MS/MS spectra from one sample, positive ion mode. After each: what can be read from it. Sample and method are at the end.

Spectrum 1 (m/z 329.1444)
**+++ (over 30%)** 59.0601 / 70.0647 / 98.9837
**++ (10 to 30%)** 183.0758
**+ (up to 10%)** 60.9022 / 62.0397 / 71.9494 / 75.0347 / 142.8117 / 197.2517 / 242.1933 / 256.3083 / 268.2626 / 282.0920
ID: Best ion formula, uncertain: C13H21N4O6+. Another ion of the same compound would help confirm this. Estimated probability 0.69. The spectrum may be mixed. Observed at 8.4 min. CE 35.
Peak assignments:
59.0601 C2H7N2+
70.0647 C4H8N+
183.0758 C8H11N2O3+

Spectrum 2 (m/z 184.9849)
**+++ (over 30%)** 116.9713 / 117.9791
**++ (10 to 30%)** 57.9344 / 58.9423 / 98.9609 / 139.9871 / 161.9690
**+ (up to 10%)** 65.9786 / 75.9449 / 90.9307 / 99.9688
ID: Likely inorganic or metal-containing ion. Estimated probability 0.80. Observed at 8.5 min. CE 35.

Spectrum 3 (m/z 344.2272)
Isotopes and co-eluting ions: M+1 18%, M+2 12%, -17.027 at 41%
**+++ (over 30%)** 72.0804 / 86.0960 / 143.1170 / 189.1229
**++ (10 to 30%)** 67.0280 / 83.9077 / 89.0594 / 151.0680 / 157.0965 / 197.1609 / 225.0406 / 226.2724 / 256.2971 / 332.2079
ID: No formula scored well. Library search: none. Observed at 8.5 min. CE 35.

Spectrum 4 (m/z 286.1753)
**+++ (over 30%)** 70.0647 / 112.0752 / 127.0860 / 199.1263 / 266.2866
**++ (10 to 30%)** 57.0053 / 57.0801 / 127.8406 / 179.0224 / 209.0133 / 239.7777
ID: Best ion formula, uncertain: C13H24N3O4+. Some main peaks are unassigned, so the spectrum may be mixed. Observed at 8.5 min. CE 35.

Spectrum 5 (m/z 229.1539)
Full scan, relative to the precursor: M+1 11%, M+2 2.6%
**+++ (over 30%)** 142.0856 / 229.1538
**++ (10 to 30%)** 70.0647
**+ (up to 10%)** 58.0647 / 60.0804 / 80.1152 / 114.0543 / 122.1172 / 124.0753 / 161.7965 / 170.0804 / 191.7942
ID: [M]+ of C11H21N2O3, probably Tmap, CC(C(=O)N1CCCC1C(=O)[O-])[N+](C)(C)C. Likely class: Carboxylic acids and derivatives. Estimated probability 0.70. Observed at 8.4 min. CE 35.
Candidates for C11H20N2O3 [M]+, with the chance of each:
Tmap, CC(C(=O)N1CCCC1C(=O)[O-])[N+](C)(C)C 70%
other 30%
Peak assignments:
58.0647 C3H8N+
60.0804 C3H10N+ protonated trimethylamine
70.0647 C4H8N+ pyrrolinium (proline/pyrrolidine immonium)
114.0543 C5H8NO2+
124.0753 C7H10NO+
142.0856 C7H12NO2+
170.0804 C8H12NO3+
229.1538 C11H21N2O3+ (precursor)

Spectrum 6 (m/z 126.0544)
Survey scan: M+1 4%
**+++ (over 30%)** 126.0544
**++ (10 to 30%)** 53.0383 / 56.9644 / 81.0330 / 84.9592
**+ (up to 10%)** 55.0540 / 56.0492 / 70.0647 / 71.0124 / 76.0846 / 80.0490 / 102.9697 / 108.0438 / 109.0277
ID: Likely formula C6H7NO2 ([M+H]+, ion C6H8NO2+). Estimated probability 0.79. Observed at 8.4 min. CE 35.
Candidates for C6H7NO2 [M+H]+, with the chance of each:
7-methyl-4H-1,4-oxazepin-5-one, CC1=CC(=O)NC=CO1 9%
2-methyl-4H-1,4-oxazepin-5-one, CC1=CNC(=O)C=CO1 6%
Cc1occc(=O)c1N (in silico) 4%
2-methyl-1,4-oxazepin-6-ol, CC1=CN=CC(O)=CO1 3%
Cc1c(N)occc1=O (in silico) 3%
other 75%
Peak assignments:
53.0383 C4H5+
55.0540 C4H7+
56.0492 C3H6N+
70.0647 C4H8N+
71.0124 C3H3O2+
80.0490 C5H6N+
81.0330 C5H5O+
108.0438 C6H6NO+
109.0277 C6H5O2+
126.0544 C6H8NO2+ (precursor)

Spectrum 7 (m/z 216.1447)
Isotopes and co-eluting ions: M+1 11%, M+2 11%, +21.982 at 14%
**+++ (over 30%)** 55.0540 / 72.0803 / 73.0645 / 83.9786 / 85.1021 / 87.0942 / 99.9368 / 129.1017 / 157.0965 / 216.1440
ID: Likely formula C8H17N5O2 ([M+H]+, ion C8H18N5O2+). This scan alone may not settle the call. Estimated probability 0.91. Observed at 8.5 min. CE 35.
Peak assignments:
55.0540 C4H7+
72.0803 C4H10N+
73.0645 C4H9O+
129.1017 C6H13N2O+
157.0965 C7H13N2O2+
216.1440 C8H18N5O2+ (precursor)

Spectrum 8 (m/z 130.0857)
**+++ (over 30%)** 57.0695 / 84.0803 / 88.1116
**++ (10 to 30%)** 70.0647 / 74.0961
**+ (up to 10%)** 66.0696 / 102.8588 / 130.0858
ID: The ion is C6H12NO2+. Estimated probability 0.94. The spectrum may be mixed. Observed at 8.5 min. CE 35.
Peak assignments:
57.0695 C4H9+
70.0647 C4H8N+
74.0961 C4H12N+
84.0803 C5H10N+
130.0858 C6H12NO2+ (precursor)

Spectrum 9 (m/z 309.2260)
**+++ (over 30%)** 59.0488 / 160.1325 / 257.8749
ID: Best ion formula, uncertain: C15H33O6+. This scan alone may not settle the call. Some main peaks are unassigned, so the spectrum may be mixed. The spectrum may be mixed. Observed at 8.4 min. CE 35.

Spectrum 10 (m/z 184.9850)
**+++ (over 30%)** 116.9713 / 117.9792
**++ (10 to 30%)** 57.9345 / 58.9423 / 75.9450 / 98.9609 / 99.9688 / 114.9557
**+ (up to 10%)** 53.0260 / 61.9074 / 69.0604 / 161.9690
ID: Likely inorganic or metal-containing ion. Estimated probability 0.80. Observed at 8.4 min. CE 35.

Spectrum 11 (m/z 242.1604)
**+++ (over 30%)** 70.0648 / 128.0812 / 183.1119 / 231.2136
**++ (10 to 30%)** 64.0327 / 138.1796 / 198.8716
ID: Likely formula C10H19N5O2 ([M+H]+, ion C10H20N5O2+). This scan alone may not settle the call. Estimated probability 0.91. Observed at 8.4 min. CE 35.
Candidates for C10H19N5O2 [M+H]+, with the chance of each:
NC(=O)C1CCCN1C(=O)CCCN=C(N)N (in silico) 14%
NC(N)=NCCCC(=O)NC(=O)C1CCCN1 (in silico) 4%
other 82%
Peak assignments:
70.0648 C4H8N+
128.0812 C5H10N3O+
183.1119 C9H15N2O2+

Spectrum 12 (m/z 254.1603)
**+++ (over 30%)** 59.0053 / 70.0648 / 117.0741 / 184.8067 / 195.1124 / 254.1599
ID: Likely formula C11H19N5O2 ([M+H]+, ion C11H20N5O2+). Estimated probability 0.81. Observed at 8.4 min. CE 35.
Candidates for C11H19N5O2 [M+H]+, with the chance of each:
Verpacamide A, NC(N)=NCCCC1NC(=O)C2CCCN2C1=O 48%
other 52%
Peak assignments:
70.0648 C4H8N+
195.1124 C10H15N2O2+
254.1599 C11H20N5O2+ (precursor)

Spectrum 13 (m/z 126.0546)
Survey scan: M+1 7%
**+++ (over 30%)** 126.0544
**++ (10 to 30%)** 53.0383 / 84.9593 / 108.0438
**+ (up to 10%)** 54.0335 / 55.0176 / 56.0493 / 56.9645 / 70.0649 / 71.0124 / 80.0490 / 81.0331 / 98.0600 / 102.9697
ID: Likely formula C6H7NO2 ([M+H]+, ion C6H8NO2+). Estimated probability 0.80. Observed at 8.4 min. CE 35.
Candidates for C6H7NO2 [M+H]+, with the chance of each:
7-methyl-4H-1,4-oxazepin-5-one, CC1=CC(=O)NC=CO1 9%
2-methyl-4H-1,4-oxazepin-5-one, CC1=CNC(=O)C=CO1 6%
Cc1occc(=O)c1N (in silico) 4%
2-methyl-1,4-oxazepin-6-ol, CC1=CN=CC(O)=CO1 3%
Cc1c(N)occc1=O (in silico) 3%
other 75%
Peak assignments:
53.0383 C4H5+
54.0335 C3H4N+
55.0176 C3H3O+
56.0493 C3H6N+
70.0649 C4H8N+
71.0124 C3H3O2+
80.0490 C5H6N+
81.0331 C5H5O+
98.0600 C5H8NO+
108.0438 C6H6NO+
126.0544 C6H8NO2+ (precursor)

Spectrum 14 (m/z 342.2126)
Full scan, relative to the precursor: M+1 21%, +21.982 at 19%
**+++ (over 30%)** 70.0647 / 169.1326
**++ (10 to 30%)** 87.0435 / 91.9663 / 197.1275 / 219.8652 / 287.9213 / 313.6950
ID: Likely formula C15H27N5O4 ([M+H]+, ion C15H28N5O4+). This scan alone may not settle the call. Estimated probability 0.91. Observed at 8.4 min. CE 35.
Peak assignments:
70.0647 C4H8N+
87.0435 C4H7O2+
169.1326 C9H17N2O+
197.1275 C10H17N2O2+

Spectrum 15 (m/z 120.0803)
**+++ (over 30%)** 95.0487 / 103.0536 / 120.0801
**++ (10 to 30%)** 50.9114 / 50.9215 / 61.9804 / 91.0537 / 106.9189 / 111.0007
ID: The ion is C8H10N+. This scan alone may not settle the call. Observed at 8.4 min. CE 35.

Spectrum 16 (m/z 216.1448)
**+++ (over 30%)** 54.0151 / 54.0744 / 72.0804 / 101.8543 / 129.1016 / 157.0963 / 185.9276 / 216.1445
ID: Likely formula C8H17N5O2 ([M+H]+, ion C8H18N5O2+). Likely class: Carboxylic acids and derivatives. This scan alone may not settle the call. Estimated probability 0.93. Observed at 8.5 min. CE 35.
Candidates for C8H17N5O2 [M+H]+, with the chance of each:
N-[4-(diaminomethylideneamino)butyl]-2-formamidoacetamide, NC(N)=NCCCCNC(=O)CNC=O 12%
NCC(=O)NC(C=O)CCCN=C(N)N 3%
other 85%
Peak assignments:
72.0804 C4H10N+
129.1016 C6H13N2O+
157.0963 C7H13N2O2+
216.1445 C8H18N5O2+ (precursor)

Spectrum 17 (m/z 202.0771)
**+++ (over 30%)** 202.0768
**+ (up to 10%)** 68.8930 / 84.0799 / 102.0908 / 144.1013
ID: Best ion formula, uncertain: C2H12N5O6+. May be an in-source fragment. Observed at 8.5 min. CE 35.

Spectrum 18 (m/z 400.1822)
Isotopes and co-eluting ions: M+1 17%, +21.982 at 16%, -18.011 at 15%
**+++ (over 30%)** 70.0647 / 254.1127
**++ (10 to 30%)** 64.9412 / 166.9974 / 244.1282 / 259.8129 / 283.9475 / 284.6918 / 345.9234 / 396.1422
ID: Likely formula C16H25N5O7 ([M+H]+, ion C16H26N5O7+). Estimated probability 0.72. Observed at 8.5 min. CE 35.
Peak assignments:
70.0647 C4H8N+
244.1282 C10H18N3O4+
254.1127 C11H16N3O4+

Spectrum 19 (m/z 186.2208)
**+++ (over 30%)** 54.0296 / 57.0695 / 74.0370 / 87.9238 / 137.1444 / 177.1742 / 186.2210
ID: Best ion formula, uncertain: C12H28N+. Some main peaks are unassigned, so the spectrum may be mixed. Observed at 8.5 min. CE 35.

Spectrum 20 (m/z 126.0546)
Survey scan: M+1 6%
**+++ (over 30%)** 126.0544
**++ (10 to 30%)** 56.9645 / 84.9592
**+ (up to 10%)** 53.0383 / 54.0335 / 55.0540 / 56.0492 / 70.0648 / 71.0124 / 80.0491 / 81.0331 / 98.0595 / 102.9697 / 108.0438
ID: Likely formula C6H7NO2 ([M+H]+, ion C6H8NO2+). Estimated probability 0.80. Observed at 8.5 min. CE 35.
Candidates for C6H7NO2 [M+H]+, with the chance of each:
7-methyl-4H-1,4-oxazepin-5-one, CC1=CC(=O)NC=CO1 9%
2-methyl-4H-1,4-oxazepin-5-one, CC1=CNC(=O)C=CO1 6%
Cc1occc(=O)c1N (in silico) 4%
2-methyl-1,4-oxazepin-6-ol, CC1=CN=CC(O)=CO1 3%
Cc1c(N)occc1=O (in silico) 3%
other 75%
Peak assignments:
53.0383 C4H5+
54.0335 C3H4N+
55.0540 C4H7+
56.0492 C3H6N+
70.0648 C4H8N+
71.0124 C3H3O2+
80.0491 C5H6N+
81.0331 C5H5O+
98.0595 C5H8NO+
108.0438 C6H6NO+
126.0544 C6H8NO2+ (precursor)

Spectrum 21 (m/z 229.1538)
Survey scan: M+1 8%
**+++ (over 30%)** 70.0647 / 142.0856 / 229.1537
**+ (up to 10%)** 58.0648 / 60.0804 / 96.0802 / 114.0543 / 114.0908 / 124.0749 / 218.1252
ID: [M]+ of C11H21N2O3; best candidate, uncertain: Tmap, CC(C(=O)N1CCCC1C(=O)[O-])[N+](C)(C)C. Estimated probability 0.70. Observed at 8.4 min. CE 35.
Candidates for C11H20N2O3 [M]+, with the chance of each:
Tmap, CC(C(=O)N1CCCC1C(=O)[O-])[N+](C)(C)C 70%
other 30%
Peak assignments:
58.0648 C3H8N+
60.0804 C3H10N+
70.0647 C4H8N+
96.0802 C6H10N+
114.0543 C5H8NO2+
114.0908 C6H12NO+
142.0856 C7H12NO2+
229.1537 C11H21N2O3+ (precursor)

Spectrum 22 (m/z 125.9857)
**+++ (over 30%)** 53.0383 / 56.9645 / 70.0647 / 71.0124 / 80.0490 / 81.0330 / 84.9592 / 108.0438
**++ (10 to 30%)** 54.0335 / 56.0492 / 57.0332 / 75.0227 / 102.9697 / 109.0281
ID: No formula scored well. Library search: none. The spectrum may be mixed. Observed at 8.4 min. CE 35.

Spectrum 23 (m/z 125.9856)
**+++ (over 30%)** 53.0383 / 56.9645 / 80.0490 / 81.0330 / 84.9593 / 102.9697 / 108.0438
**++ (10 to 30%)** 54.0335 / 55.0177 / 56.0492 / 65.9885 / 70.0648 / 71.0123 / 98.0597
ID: No formula scored well. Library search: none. The spectrum may be mixed. Observed at 8.5 min. CE 35.

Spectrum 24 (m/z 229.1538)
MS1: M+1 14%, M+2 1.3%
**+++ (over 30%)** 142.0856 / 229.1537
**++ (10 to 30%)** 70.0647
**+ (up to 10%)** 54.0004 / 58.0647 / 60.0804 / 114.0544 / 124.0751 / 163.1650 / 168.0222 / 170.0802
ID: [M]+ of C11H21N2O3, probably Tmap, CC(C(=O)N1CCCC1C(=O)[O-])[N+](C)(C)C. Likely class: Carboxylic acids and derivatives. Estimated probability 0.71. Observed at 8.5 min. CE 35.
Candidates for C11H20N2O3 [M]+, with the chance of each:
Tmap, CC(C(=O)N1CCCC1C(=O)[O-])[N+](C)(C)C 71%
other 29%
Peak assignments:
58.0647 C3H8N+
60.0804 C3H10N+ protonated trimethylamine
70.0647 C4H8N+ pyrrolinium (proline/pyrrolidine immonium)
114.0544 C5H8NO2+
124.0751 C7H10NO+
142.0856 C7H12NO2+
229.1537 C11H21N2O3+ (precursor)

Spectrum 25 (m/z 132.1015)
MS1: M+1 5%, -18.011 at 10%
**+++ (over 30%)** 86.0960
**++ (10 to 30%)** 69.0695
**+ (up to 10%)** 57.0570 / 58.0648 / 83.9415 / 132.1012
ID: Likely Isoleucine, CCC(C)C(N)C(=O)O or a close isomer (C6H13NO2, [M+H]+). Estimated probability 0.83. Observed at 8.5 min. CE 35.
Candidates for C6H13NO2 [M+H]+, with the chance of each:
Isoleucine, CCC(C)C(N)C(=O)O 83%
other 17%
Peak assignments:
69.0695 C5H9+
86.0960 C5H12N+
132.1012 C6H14NO2+ (precursor)

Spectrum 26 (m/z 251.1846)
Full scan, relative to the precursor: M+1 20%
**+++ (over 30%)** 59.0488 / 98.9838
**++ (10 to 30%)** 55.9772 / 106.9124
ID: [M+H]+ of C12H26O5; best candidate, uncertain: Tetrapropylene glycol, CC(O)COC(C)COC(C)COC(C)CO. This scan alone may not settle the call. Estimated probability 0.62. Observed at 8.4 min. CE 35.
Candidates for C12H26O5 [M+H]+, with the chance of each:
Tetrapropylene glycol, CC(O)COC(C)COC(C)COC(C)CO 62%
CC(O)COC(C)COCC(C)OCC(C)O 5%
other 33%
Peak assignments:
59.0488 C3H7O+

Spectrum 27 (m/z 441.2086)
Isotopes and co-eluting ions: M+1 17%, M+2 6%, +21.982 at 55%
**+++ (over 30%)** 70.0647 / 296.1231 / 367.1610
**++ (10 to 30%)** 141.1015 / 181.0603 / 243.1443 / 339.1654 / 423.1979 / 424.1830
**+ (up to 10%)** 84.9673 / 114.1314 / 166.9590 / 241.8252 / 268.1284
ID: Best ion formula, uncertain: C18H29N6O7+. Another ion of the same compound would help confirm this. Estimated probability 0.51. Observed at 8.4 min. CE 35.
Peak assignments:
70.0647 C4H8N+
141.1015 C7H13N2O+
181.0603 C8H9N2O3+
243.1443 C10H19N4O3+
268.1284 C12H18N3O4+
296.1231 C13H18N3O5+
339.1654 C15H23N4O5+

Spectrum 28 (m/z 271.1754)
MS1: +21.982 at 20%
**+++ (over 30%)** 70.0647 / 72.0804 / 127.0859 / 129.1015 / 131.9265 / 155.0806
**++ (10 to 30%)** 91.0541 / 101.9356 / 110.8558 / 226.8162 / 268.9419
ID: Likely formula C12H22N4O3 ([M+H]+, ion C12H23N4O3+). Estimated probability 0.84. Observed at 8.5 min. CE 35.
Candidates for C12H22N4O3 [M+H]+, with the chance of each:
CC(C)C(NC(=O)CNC(=O)C1CCCN1)C(N)=O (in silico) 9%
CC(C)C(NC(=O)C1CCCN1C(=O)CN)C(N)=O (in silico) 6%
other 85%
Peak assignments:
70.0647 C4H8N+
72.0804 C4H10N+
91.0541 C7H7+
127.0859 C6H11N2O+
129.1015 C6H13N2O+
155.0806 C7H11N2O2+

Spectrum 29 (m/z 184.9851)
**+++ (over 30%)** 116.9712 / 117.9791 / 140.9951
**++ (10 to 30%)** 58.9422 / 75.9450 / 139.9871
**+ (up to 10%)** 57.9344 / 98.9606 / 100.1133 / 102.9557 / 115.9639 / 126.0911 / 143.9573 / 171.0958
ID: Likely inorganic or metal-containing ion. Estimated probability 0.80. Observed at 8.5 min. CE 35.

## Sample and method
Organism: Homo sapiens
Mass spectrometer: Obitrap ID-X Tribrid
Clinical group: deceased body donor
Material: tibial bone
Method: HILIC, positive ESI, metabolomics
Decomposition stage: Fresh
Time: 2-10 days (fresh, pre-placement)
Study: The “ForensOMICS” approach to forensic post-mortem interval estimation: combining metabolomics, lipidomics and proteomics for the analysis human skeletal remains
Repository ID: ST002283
